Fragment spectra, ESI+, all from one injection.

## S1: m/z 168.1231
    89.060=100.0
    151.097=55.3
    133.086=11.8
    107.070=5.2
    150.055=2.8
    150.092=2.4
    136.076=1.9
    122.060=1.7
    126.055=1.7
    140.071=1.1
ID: [M+NH4]+ of C6H14O4, probably Triethylene glycol, OCCOCCOCCO. Class: Organooxygen compounds. (p = 0.81). Observed at 1.1 min.
Assigned peaks: m/z 151.097 C6H15O4+ (loss of NH3); m/z 133.086 C6H13O3+ (loss of H2O + NH3); m/z 107.070 C4H11O3+ (loss of C2H7NO); m/z 89.060 C4H9O2+ (loss of C2H9NO2)
Possible structures for C6H14O4 [M+NH4]+ (probability): Triethylene glycol, OCCOCCOCCO: 0.81; something else: 0.19

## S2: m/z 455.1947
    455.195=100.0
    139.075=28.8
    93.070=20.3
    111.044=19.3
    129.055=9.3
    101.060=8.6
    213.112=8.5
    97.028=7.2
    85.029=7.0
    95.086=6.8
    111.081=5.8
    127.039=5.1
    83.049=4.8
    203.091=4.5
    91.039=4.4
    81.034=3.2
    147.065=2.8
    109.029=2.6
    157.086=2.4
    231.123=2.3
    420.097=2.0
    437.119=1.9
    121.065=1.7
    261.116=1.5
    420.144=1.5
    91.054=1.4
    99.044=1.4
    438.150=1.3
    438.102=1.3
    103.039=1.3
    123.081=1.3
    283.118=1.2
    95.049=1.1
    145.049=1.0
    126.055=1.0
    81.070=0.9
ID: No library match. Ranked ion formulas (unconfirmed): C19H35O10S+, score 0.18. By mass alone: 157.086 C8H13O3+, 147.065 C6H11O4+, 139.075 C8H11O2+, 129.055 C6H9O3+, 127.039 C6H7O3+, 121.065 C8H9O+, 111.081 C7H11O+, 111.044 C6H7O2+, 109.029 C6H5O2+, 101.060 C5H9O2+, 97.028 C5H5O2+, 95.086 C7H11+, 93.070 C7H9+, 91.039 C3H7O3+, 85.029 C4H5O2+, 83.049 C5H7O+, 81.034 C5H5O+. Observed at 1.0 min.

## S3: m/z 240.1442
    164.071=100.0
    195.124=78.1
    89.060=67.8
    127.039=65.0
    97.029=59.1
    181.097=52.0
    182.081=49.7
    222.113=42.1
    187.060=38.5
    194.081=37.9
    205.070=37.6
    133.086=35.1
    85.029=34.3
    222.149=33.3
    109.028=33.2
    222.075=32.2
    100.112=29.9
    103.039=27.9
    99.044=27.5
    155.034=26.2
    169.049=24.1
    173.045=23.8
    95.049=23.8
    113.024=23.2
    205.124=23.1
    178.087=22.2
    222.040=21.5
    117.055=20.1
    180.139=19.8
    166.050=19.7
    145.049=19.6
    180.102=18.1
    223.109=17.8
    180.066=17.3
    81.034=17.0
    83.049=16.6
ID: Best ion formula, uncertain: C9H22NO6+. The call may need more than this one scan. Observed at 0.8 min.

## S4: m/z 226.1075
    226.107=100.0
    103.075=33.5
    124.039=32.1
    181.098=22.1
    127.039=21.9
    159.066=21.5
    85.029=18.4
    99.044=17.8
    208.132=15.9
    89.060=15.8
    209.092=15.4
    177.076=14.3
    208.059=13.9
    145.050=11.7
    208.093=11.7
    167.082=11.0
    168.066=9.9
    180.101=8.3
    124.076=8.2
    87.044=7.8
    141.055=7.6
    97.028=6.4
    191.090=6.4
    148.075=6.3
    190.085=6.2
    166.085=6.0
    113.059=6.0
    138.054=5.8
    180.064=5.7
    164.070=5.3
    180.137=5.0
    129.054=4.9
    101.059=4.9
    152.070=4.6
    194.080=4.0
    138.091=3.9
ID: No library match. No formula scored well. Neutral losses: CH4O to 194.080, CH2O2 to 180.101. By mass alone: 168.066 C8H10NO3+, 167.082 C8H11N2O2+, 159.066 C7H11O4+, 145.050 C6H9O4+, 127.039 C6H7O3+, 124.076 C7H10NO+, 124.039 C6H6NO2+, 103.075 C5H11O2+, 101.059 C5H9O2+, 99.044 C5H7O2+, 97.028 C5H5O2+, 89.060 C4H9O2+, 87.044 C4H7O2+, 85.029 C4H5O2+. Observed at 1.0 min.

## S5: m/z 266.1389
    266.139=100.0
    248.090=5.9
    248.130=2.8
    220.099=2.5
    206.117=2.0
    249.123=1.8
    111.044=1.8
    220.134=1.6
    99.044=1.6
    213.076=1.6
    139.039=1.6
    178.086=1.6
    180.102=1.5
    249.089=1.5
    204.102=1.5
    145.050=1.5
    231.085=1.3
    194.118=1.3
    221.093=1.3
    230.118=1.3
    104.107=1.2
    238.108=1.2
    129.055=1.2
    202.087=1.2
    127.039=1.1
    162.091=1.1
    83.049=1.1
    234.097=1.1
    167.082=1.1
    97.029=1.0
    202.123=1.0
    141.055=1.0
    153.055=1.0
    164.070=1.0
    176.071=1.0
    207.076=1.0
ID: Best ion formula, uncertain: C14H20NO4+. (p = 0.90). Observed at 1.0 min.
Assigned peaks: m/z 266.139 C14H20NO4+ (precursor); m/z 238.108 C12H16NO4+ (loss of C2H4); m/z 230.118 C14H16NO2+ (loss of 2 H2O); m/z 220.134 C13H18NO2+ (loss of CH2O2); m/z 206.117 C12H16NO2+ (loss of C2H4O2); m/z 204.102 C12H14NO2+ (loss of C2H6O2); m/z 202.123 C13H16NO+ (loss of CH2O2 + H2O); m/z 202.087 C12H12NO2+ (loss of C2H8O2); m/z 194.118 C11H16NO2+ (loss of C3H4O2); m/z 180.102 C10H14NO2+ (loss of C4H6O2); m/z 178.086 C10H12NO2+ (loss of C4H8O2); m/z 176.071 C10H10NO2+ (loss of C4H10O2); m/z 164.070 C9H10NO2+; m/z 162.091 C10H12NO+; m/z 153.055 C8H9O3+; m/z 145.050 C6H9O4+; m/z 141.055 C7H9O3+; m/z 139.039 C7H7O3+; m/z 129.055 C6H9O3+; m/z 127.039 C6H7O3+; m/z 111.044 C6H7O2+; m/z 104.107 C5H14NO+; m/z 99.044 C5H7O2+; m/z 97.029 C5H5O2+; m/z 83.049 C5H7O+

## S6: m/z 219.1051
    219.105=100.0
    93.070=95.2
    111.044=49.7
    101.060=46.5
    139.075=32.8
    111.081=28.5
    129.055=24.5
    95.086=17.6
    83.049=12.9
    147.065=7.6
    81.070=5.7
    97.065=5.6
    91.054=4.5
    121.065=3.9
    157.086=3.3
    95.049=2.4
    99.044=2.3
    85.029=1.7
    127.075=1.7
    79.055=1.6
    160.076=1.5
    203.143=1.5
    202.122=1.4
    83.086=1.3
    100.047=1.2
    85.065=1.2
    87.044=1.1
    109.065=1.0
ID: Best ion formula, uncertain: C10H19O3S+. The call may need more than this one scan. (p = 0.73). Observed at 1.1 min.
Assigned peaks: m/z 219.105 C10H19O3S+ (precursor); m/z 139.075 C8H11O2+ (loss of C2H8OS); m/z 129.055 C6H9O3+ (loss of C4H10S); m/z 121.065 C8H9O+ (loss of C2H10O2S); m/z 111.081 C7H11O+; m/z 111.044 C6H7O2+; m/z 101.060 C5H9O2+; m/z 97.065 C6H9O+; m/z 95.086 C7H11+; m/z 93.070 C7H9+; m/z 91.054 C7H7+; m/z 83.049 C5H7O+; m/z 81.070 C6H9+

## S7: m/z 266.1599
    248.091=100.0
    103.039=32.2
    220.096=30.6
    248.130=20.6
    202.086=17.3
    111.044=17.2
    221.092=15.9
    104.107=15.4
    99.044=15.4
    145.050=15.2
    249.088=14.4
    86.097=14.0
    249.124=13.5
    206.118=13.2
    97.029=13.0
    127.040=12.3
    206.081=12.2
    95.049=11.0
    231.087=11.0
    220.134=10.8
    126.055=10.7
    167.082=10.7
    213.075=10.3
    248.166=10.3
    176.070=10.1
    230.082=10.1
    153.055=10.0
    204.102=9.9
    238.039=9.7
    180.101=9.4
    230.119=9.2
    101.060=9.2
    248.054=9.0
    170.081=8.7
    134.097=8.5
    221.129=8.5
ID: Best ion formula, uncertain: C11H24NO6+. This scan alone may not settle the call. Observed at 0.9 min.

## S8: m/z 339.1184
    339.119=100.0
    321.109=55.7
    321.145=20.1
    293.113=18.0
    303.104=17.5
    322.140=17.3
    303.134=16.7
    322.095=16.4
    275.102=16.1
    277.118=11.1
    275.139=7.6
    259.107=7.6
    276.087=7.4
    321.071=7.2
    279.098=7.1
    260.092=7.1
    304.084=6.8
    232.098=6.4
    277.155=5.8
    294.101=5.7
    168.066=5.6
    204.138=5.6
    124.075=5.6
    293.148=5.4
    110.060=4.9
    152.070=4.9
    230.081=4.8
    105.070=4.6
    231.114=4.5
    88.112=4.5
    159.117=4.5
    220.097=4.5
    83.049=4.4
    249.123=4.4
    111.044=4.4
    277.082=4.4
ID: C15H19N2O7+; most likely C15H18N2O7 as [M+H]+. No structure assigned. (p = 0.84). Observed at 1.0 min.
Assigned peaks: m/z 339.119 C15H19N2O7+ (precursor); m/z 321.109 C15H17N2O6+ (loss of H2O); m/z 293.113 C14H17N2O5+ (loss of CH2O2); m/z 279.098 C13H15N2O5+ (loss of C2H4O2); m/z 277.118 C14H17N2O4+ (loss of CH2O3); m/z 277.082 C13H13N2O5+ (loss of C2H6O2); m/z 276.087 C14H14NO5+ (loss of CH5NO2); m/z 275.102 C14H15N2O4+ (loss of CH2O2 + H2O); m/z 260.092 C14H14NO4+ (loss of CH5NO3); m/z 259.107 C14H15N2O3+ (loss of CH4O4); m/z 249.123 C13H17N2O3+ (loss of C2H2O4); m/z 232.098 C13H14NO3+; m/z 231.114 C13H15N2O2+; m/z 230.081 C13H12NO3+; m/z 220.097 C12H14NO3+; m/z 204.138 C13H18NO+; m/z 168.066 C8H10NO3+; m/z 159.117 C12H15+; m/z 152.070 C8H10NO2+; m/z 124.075 C7H10NO+; m/z 111.044 C6H7O2+; m/z 110.060 C6H8NO+; m/z 105.070 C8H9+; m/z 88.112 C5H14N+; m/z 83.049 C5H7O+

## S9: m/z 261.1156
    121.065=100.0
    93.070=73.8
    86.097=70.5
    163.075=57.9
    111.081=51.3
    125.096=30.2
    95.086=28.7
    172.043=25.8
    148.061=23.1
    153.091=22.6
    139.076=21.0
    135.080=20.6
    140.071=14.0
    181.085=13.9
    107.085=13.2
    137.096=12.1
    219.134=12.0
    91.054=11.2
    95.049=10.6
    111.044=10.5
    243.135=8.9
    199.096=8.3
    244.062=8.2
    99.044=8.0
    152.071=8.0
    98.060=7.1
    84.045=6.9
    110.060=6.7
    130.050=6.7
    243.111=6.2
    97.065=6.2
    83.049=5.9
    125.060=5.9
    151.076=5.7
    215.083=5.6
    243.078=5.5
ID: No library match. No formula scored well. By mass alone: 153.091 C9H13O2+, 148.061 C5H10NO4+, 139.076 C8H11O2+, 137.096 C9H13O+, 125.096 C8H13O+, 125.060 C7H9O2+, 111.081 C7H11O+, 111.044 C6H7O2+, 107.085 C8H11+, 99.044 C5H7O2+, 97.065 C6H9O+, 95.086 C7H11+, 95.049 C6H7O+, 93.070 C7H9+, 91.054 C7H7+, 83.049 C5H7O+. Observed at 1.0 min.

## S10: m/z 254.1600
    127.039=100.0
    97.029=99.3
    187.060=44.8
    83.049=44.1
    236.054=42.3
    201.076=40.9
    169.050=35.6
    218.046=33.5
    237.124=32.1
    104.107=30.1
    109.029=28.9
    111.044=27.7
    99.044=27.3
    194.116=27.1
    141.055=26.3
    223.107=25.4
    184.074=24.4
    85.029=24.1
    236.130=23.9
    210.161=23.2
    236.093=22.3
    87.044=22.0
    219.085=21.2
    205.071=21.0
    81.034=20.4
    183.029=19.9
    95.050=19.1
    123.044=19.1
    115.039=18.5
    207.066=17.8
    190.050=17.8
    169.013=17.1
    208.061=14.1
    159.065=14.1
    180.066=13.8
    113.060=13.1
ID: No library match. No formula scored well. By mass alone: 104.107 C5H14NO+. Observed at 0.9 min.

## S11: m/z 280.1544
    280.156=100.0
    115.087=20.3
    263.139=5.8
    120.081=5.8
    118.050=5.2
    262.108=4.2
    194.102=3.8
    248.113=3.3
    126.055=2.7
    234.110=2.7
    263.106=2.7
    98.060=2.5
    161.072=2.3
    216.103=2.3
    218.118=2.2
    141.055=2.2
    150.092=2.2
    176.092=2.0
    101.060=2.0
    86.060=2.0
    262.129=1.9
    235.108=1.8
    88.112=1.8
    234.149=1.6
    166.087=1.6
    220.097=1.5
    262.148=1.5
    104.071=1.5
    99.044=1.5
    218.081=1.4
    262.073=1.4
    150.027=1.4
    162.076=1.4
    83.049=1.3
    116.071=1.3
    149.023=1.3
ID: Best ion formula, uncertain: C15H22NO4+. Observed at 1.0 min.

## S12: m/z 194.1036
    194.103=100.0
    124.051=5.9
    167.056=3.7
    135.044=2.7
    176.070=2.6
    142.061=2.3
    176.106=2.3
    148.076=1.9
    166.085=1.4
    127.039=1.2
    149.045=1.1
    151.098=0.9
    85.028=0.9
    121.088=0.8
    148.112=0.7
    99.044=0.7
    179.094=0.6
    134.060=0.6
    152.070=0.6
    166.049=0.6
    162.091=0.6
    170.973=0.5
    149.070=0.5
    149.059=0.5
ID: C8H12N5O+; most likely C8H11N5O as [M+H]+. No structure assigned. Observed at 1.1 min.

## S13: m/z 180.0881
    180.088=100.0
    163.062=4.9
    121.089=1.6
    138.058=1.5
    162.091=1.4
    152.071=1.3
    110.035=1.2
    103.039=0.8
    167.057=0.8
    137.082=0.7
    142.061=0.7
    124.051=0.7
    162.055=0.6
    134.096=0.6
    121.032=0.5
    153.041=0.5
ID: C7H10N5O+; most likely C7H9N5O as [M+H]+. No structure assigned. Observed at 1.0 min.

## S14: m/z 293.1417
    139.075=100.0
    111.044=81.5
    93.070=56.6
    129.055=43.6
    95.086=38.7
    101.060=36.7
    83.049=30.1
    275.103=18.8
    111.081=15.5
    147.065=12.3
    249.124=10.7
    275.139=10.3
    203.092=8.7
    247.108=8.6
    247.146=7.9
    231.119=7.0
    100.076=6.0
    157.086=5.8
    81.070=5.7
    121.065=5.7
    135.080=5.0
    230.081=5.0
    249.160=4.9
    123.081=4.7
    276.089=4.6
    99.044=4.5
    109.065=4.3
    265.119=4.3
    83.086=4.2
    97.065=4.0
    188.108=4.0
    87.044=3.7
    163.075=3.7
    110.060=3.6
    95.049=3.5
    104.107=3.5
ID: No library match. Ranked ion formulas (unconfirmed): C13H25O5S+, score 0.67. The first would be C13H24O5S as [M+H]+. Under C13H25O5S+: assigned ions: 203.092 C9H15O5+, 157.086 C8H13O3+, 147.065 C6H11O4+, 139.075 C8H11O2+, 135.080 C9H11O+, 129.055 C6H9O3+, 123.081 C8H11O+, 121.065 C8H9O+, 111.081 C7H11O+, 111.044 C6H7O2+, 109.065 C7H9O+, 101.060 C5H9O2+, 99.044 C5H7O2+, 97.065 C6H9O+, 95.086 C7H11+, 93.070 C7H9+, 83.086 C6H11+, 83.049 C5H7O+, 81.070 C6H9+. Observed at 1.1 min.

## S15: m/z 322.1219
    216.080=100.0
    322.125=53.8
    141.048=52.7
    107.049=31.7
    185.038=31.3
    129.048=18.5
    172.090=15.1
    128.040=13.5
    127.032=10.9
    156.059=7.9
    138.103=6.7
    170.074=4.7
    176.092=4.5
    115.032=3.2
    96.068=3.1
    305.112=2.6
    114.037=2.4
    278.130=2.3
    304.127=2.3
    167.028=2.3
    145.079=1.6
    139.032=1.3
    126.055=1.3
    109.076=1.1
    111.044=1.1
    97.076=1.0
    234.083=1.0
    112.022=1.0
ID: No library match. Ranked ion formulas (unconfirmed): C15H20N3O3S+, score 0.83. The first would be C15H19N3O3S as [M+H]+. Under C15H20N3O3S+: peaks explained: 216.080 C8H14N3O2S+, 185.038 C7H9N2O2S+, 172.090 C7H14N3S+, 170.074 C7H12N3S+, 156.059 C6H10N3S+, 141.048 C6H9N2S+, 138.103 C7H12N3+, 129.048 C5H9N2S+, 127.032 C5H7N2S+, 107.049 C7H7O+. Observed at 1.0 min.

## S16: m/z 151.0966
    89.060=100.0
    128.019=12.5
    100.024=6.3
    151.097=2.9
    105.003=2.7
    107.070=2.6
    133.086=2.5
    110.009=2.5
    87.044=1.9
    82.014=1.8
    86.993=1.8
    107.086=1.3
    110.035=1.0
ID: [M+H]+ of C6H14O4, probably Triethylene glycol, OCCOCCOCCO. Class: Organooxygen compounds. (p = 0.80). Observed at 1.0 min.
Assigned peaks: m/z 151.097 C6H15O4+ (precursor); m/z 89.060 C4H9O2+ (loss of C2H6O2)
Possible structures for C6H14O4 [M+H]+ (probability): Triethylene glycol, OCCOCCOCCO: 0.80; something else: 0.20

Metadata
Source given for the study: Ocean Environmental Samples
MS platform: Q Exactive
Method: Q Exactive
Dataset: 220420 EcoHABMBARI0421 EnvMetabOrbi
